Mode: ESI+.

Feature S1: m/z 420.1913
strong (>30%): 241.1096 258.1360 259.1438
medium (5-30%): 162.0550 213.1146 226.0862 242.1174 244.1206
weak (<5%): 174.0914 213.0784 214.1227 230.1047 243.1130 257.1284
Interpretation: Best ion formula, uncertain: C24H26N3O4+. Retention 16.2 min.
Peak assignments: 162.0550 C9H8NO2+; 226.0862 C14H12NO2+ (C10H14N2O2 lost); 241.1096 C15H15NO2+•; 242.1174 C15H16NO2+ (C9H10N2O2 lost); 258.1360 C15H18N2O2+•; 259.1438 C15H19N2O2+ (C9H7NO2 lost)

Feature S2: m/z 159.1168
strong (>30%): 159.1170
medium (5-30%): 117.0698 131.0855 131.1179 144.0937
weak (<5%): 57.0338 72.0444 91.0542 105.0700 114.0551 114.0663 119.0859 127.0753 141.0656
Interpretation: Ion formula C12H15+; adduct and structure open. A better scan would help confirm this. Retention 16.4 min.
Peak assignments: 91.0542 C7H7+ (C5H8 lost); 105.0700 C8H9+ (C4H6 lost); 117.0698 C9H9+ (C3H6 lost); 119.0859 C9H11+ (C3H4 lost); 131.0855 C10H11+ (C2H4 lost); 144.0937 C11H12+•; 159.1170 C12H15+ (precursor)

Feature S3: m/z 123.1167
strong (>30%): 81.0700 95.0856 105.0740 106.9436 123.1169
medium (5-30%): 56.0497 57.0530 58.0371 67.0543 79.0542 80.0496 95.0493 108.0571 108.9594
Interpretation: Ion formula C9H15+; adduct and structure open. Retention 16.7 min.

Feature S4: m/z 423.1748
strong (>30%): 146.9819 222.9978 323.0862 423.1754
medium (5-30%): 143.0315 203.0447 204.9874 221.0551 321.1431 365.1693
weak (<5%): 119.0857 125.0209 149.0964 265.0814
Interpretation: Likely formula C16H33O9P ([M+Na]+, ion C16H33NaO9P+). This ion alone may not settle the call. Retention 17.3 min.
Peak assignments: 143.0315 C4H8NaO4+; 146.9819 C2H5NaO4P+; 203.0447 C6H13NaO4P+; 204.9874 C4H7NaO6P+; 221.0551 C6H15NaO5P+; 222.9978 C4H9NaO7P+; 321.1431 C12H27NaO6P+ (C4H6O3 lost); 323.0862 C10H21NaO8P+ (C6H12O lost); 365.1693 C14H31NaO7P+ (C2H2O2 lost); 423.1754 C16H33NaO9P+ (precursor)

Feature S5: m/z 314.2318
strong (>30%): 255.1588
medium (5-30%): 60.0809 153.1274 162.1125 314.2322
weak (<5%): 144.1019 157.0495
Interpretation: Best ion formula, uncertain: C17H32NO4+. Retention 17.7 min.
Peak assignments: 60.0809 C3H10N+; 144.1019 C7H14NO2+ (C10H18O2 lost); 153.1274 C10H17O+ (C7H15NO3 lost); 162.1125 C7H16NO3+ (C10H16O lost); 255.1588 C14H23O4+ (C3H9N lost); 314.2322 C17H32NO4+ (precursor)

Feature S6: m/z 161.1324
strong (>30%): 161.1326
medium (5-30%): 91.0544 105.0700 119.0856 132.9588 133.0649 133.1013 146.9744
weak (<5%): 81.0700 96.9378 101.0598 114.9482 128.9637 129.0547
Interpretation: Ion formula C12H17+; adduct and structure open. Retention 18.1 min.

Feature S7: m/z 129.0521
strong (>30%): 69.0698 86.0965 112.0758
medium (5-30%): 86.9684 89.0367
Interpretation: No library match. No formula scored well. Retention 18.3 min.

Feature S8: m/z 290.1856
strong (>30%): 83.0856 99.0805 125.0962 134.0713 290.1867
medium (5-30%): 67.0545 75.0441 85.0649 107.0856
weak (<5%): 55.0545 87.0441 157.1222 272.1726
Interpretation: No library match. Candidate ion formulas, none certain: C16H24N3O2+ (score 0.83, explains 90%). The first would be C16H23N3O2 as [M+H]+. If C16H24N3O2+: main product ions: 134.0713 C7H8N3+, 125.0962 C8H13O+, 107.0856 C8H11+, 99.0805 C6H11O+, 85.0649 C5H9O+, 83.0856 C6H11+, 75.0441 C3H7O2+, 67.0545 C5H7+. Retention 18.5 min.

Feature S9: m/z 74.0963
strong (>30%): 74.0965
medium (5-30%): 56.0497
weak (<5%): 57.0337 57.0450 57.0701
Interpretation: Best ion formula, uncertain: C4H12N+. Retention 18.8 min.

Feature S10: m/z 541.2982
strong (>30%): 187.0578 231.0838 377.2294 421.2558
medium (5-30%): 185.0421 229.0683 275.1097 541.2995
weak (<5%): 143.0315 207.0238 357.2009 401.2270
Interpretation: Likely formula C26H46O10 ([M+Na]+, ion C26H46NaO10+). This ion alone may not settle the call. Retention 18.9 min.
Peak assignments: 185.0421 C6H10NaO5+; 187.0578 C6H12NaO5+; 229.0683 C8H14NaO6+; 231.0838 C8H16NaO6+; 275.1097 C10H20NaO7+; 377.2294 C20H34NaO5+ (C6H12O5 lost); 421.2558 C22H38NaO6+ (C4H8O4 lost); 541.2995 C26H46NaO10+ (precursor)

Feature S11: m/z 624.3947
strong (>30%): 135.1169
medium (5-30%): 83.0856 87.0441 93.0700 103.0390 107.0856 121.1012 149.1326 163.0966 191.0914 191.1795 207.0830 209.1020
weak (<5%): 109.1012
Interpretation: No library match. Candidate ion formulas, none certain: C30H58NO12+ (score 0.73, explains 97%). If C30H58NO12+: peaks explained: 209.1020 C8H17O6+, 191.1795 C14H23+, 191.0914 C8H15O5+, 163.0966 C7H15O4+, 149.1326 C11H17+, 135.1169 C10H15+, 121.1012 C9H13+, 109.1012 C8H13+, 107.0856 C8H11+, 103.0390 C4H7O3+, 93.0700 C7H9+, 87.0441 C4H7O2+, 83.0856 C6H11+. Retention 19.0 min.

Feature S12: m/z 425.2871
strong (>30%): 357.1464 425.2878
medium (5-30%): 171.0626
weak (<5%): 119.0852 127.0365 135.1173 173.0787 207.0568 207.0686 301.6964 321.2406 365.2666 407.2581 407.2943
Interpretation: Best ion formula, uncertain: C22H42NaO6+. Retention 19.0 min.

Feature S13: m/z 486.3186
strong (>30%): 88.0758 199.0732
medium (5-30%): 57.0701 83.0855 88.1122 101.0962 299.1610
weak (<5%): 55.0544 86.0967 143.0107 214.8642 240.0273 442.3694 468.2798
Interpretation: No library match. Candidate ion formulas, none certain: C22H49NO8P+ (score 0.52, explains 84%). The first would be C22H48NO8P as [M+H]+. If C22H49NO8P+: assigned ions: 299.1610 C12H28O6P+, 199.0732 C6H16O5P+, 143.0107 C2H8O5P+, 101.0962 C6H13O+, 88.1122 C5H14N+, 88.0758 C4H10NO+, 83.0855 C6H11+, 57.0701 C4H9+. Retention 19.3 min.

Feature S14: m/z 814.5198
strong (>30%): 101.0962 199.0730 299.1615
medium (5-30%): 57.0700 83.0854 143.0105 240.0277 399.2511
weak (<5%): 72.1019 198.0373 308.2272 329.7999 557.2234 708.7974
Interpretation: Tentatively Tri(butoxyethyl)phosphate, CCCCOCCOP(=O)(OCCOCCCC)OCCOCCCC or a related isomer (C18H39O7P, [2M+NH4]+). This ion alone may not settle the call. Retention 19.4 min.
Peak assignments: 57.0700 C4H9+; 83.0854 C6H11+; 101.0962 C6H13O+; 143.0105 C2H8O5P+; 199.0730 C6H16O5P+; 240.0277 C6H11NO7P+; 299.1615 C12H28O6P+; 399.2511 C18H40O7P+

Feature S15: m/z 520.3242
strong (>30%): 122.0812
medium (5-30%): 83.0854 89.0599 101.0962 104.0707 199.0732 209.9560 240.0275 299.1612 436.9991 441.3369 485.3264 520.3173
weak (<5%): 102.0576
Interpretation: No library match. No formula scored well. Fragments with one fitting formula: 122.0812 C4H12NO3+, 104.0707 C4H10NO2+, 101.0962 C6H13O+, 89.0599 C4H9O2+, 83.0854 C6H11+. Retention 19.4 min.

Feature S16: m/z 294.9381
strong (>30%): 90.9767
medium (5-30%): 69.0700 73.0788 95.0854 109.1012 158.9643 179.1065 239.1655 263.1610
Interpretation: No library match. No formula scored well. Fragments with one fitting formula: 69.0700 C5H9+. Retention 19.4 min.

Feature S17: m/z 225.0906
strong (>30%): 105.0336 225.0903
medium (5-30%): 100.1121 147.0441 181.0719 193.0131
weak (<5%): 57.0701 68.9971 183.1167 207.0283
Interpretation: Likely Dibenzoylmethane, O=C(CC(=O)c1ccccc1)c1ccccc1 (C15H12O2, [M+H]+). Retention 19.6 min.
Peak assignments: 105.0336 C7H5O+ benzoyl; 147.0441 C9H7O2+ (piece *C(=O)CC(=O)c1ccccc1); 225.0903 C15H13O2+ (precursor)
Candidates for C15H12O2 [M+H]+, with the chance of each: 74% Dibenzoylmethane, O=C(CC(=O)c1ccccc1)c1ccccc1; 26% none of these

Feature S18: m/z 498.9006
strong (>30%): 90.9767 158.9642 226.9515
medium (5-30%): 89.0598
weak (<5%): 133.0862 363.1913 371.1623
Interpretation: Reads as salt cluster ion (C7H3O10F6Na6+). Retention 20.1 min.

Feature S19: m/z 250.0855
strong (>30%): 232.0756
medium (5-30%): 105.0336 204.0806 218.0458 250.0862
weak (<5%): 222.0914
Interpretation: Likely formula C16H11NO2 ([M+H]+, ion C16H12NO2+). Retention 20.3 min.
Peak assignments: 105.0336 C7H5O+ (C9H7NO lost); 204.0806 C15H10N+ (CH2O2 lost); 222.0914 C15H12NO+ (CO lost); 232.0756 C16H10NO+ (H2O lost); 250.0862 C16H12NO2+ (precursor)

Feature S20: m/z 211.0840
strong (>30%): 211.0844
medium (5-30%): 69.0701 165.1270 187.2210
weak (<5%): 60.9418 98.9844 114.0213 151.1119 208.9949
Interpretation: Best ion formula, uncertain: C11H12N2NaO+. This ion alone may not settle the call. Retention 20.4 min.

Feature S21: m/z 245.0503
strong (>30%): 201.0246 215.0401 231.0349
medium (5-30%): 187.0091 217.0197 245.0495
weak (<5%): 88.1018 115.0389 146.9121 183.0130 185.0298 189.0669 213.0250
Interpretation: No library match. Candidate ion formulas, none certain: C10H14ClN2OS+ (score 0.23, explains 72%). Neutral losses: CH2O to 215.0401. Retention 20.6 min.

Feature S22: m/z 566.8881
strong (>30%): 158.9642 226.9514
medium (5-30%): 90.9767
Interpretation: Reads as inorganic or metal-containing ion. Retention 20.9 min.

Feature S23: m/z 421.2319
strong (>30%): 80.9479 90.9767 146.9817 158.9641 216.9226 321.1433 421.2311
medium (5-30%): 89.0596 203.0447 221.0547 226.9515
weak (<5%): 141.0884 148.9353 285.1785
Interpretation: [M+Na]+ of C18H39O7P; probably Tri(butoxyethyl)phosphate, CCCCOCCOP(=O)(OCCOCCCC)OCCOCCCC or a near isomer. Retention 21.1 min.

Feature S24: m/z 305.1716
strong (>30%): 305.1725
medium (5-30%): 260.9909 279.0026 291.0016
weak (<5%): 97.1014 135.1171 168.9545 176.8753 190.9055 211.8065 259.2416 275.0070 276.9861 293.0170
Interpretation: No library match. No formula scored well. Fragments with one fitting formula: 135.1171 C10H15+, 97.1014 C7H13+. Retention 21.2 min.

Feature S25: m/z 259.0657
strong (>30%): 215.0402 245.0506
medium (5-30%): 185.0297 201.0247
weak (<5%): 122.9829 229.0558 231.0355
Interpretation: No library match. Candidate ion formulas, none certain: C11H16ClN2OS+ (score 0.09, explains 70%). Retention 21.4 min.

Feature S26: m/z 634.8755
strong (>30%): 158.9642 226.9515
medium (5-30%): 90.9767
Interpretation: Reads as inorganic or metal-containing ion. Retention 21.6 min.

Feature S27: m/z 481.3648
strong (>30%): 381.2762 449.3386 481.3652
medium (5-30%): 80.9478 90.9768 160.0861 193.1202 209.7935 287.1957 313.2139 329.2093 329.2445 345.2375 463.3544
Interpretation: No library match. No formula scored well. Neutral losses: H2O to 463.3544, CH4O to 449.3386. Retention 21.8 min.

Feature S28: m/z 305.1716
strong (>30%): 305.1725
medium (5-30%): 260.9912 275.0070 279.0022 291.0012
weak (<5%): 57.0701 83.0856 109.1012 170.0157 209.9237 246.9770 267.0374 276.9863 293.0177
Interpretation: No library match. No formula scored well. Fragments with one fitting formula: 109.1012 C8H13+, 83.0856 C6H11+, 57.0701 C4H9+. Retention 22.1 min.

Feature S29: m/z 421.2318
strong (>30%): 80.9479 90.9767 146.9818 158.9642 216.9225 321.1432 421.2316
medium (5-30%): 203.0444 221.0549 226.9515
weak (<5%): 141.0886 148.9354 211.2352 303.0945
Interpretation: [M+Na]+ of C18H39O7P; best candidate, uncertain: Tri(butoxyethyl)phosphate, CCCCOCCOP(=O)(OCCOCCCC)OCCOCCCC. Retention 22.9 min.

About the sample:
Instrument: Q Exactive HF
Sample: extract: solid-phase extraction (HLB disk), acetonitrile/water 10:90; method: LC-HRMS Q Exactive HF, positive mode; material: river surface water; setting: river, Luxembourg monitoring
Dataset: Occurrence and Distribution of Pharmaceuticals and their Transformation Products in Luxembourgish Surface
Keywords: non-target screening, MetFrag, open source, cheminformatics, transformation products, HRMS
